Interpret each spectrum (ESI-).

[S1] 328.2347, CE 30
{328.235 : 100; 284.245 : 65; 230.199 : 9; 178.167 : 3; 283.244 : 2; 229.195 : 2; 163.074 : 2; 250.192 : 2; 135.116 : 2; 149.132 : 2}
Composition C22H31O2-; not identified further. The selected precursor is its M+1 isotope peak. Retention time: 1.6 min.

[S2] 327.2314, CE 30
{327.231 : 100 = C22H31O2- (precursor); 283.242 : 64 = C21H31-; 229.196 : 15 = C17H25-; 177.164 : 3 = C13H21-; 161.132 : 3 = C12H17-; 244.179 : 2; 94.893 : 2; 281.226 : 2}
A weak lead: FA 22:6, C22H32O2, [M-H]-. Retention time: 1.6 min.

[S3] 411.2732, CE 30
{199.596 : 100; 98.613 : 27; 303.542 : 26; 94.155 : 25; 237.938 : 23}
Ion formula probably C23H39O6-. This scan alone may not settle the call. Much of the strong signal is not assigned to this ion. Retention time: 1.6 min.

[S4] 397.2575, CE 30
{117.035 : 100 = C8H5O-; 277.215 : 97 = C18H29O2-; 200.111 : 22; 254.906 : 19; 304.213 : 11}
Likely formula C21H36O4 ([M+HCOO]-, ion C22H37O6-). Retention time: 1.6 min.

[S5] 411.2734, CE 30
{313.215 : 100 = C21H29O2-; 198.940 : 26; 253.215 : 24 = C16H29O2-; 405.370 : 13; 106.866 : 12; 208.883 : 12; 120.143 : 12; 230.154 : 12}
Ion formula probably C23H39O6-. Retention time: 1.7 min.

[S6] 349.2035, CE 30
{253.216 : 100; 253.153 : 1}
Composition C20H29O5-; not identified further. This scan alone may not settle the call. Retention time: 1.7 min.

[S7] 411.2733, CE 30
{253.216 : 100 = C16H29O2-; 304.226 : 48; 148.258 : 45; 75.849 : 40}
Composition C23H39O6-; not identified further. This scan alone may not settle the call. Retention time: 1.7 min.

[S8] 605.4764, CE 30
{253.216 : 100 = C16H29O2-; 253.154 : 1}
Ion formula probably C37H65O6-. Retention time: 1.7 min.

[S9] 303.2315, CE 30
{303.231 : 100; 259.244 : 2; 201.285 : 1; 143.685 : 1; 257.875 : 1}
Composition C20H31O2-; not identified further. This scan alone may not settle the call. Retention time: 1.7 min.

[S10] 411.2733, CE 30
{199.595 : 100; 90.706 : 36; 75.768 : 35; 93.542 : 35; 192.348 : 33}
Ion formula probably C23H39O6-. This scan alone may not settle the call. Much of the strong signal is not assigned to this ion. Retention time: 1.7 min.

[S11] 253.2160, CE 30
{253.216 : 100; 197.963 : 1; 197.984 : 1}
Composition C16H29O2-; not identified further. May be an in-source fragment. Retention time: 1.8 min.

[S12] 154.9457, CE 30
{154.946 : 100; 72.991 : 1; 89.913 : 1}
Likely inorganic or metal-containing ion. This scan alone may not settle the call. Retention time: 1.8 min.

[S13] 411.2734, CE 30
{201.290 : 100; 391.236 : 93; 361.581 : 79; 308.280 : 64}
Ion formula probably C23H39O6-. This scan alone may not settle the call. Much of the strong signal is not assigned to this ion. Retention time: 1.8 min.

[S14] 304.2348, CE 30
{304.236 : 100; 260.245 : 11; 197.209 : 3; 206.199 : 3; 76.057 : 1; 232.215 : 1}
Composition C20H31O2-; not identified further. The selected precursor is its M+1 isotope peak. Retention time: 1.8 min.

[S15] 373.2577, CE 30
{253.216 : 100 = C16H29O2-; 117.035 : 46 = C8H5O-; 331.267 : 14; 145.102 : 7 = C11H13-; 73.882 : 6}
Likely formula C19H36O4 ([M+HCOO]-, ion C20H37O6-). Retention time: 1.8 min.

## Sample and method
Organism: Homo sapiens
Instrument: Thermo Q Exactive Plus Orbitrap
Run details: time: time point 8; material: jejunum lumen supernatant; method: CSH, negative mode; factor: Time point 8
Project: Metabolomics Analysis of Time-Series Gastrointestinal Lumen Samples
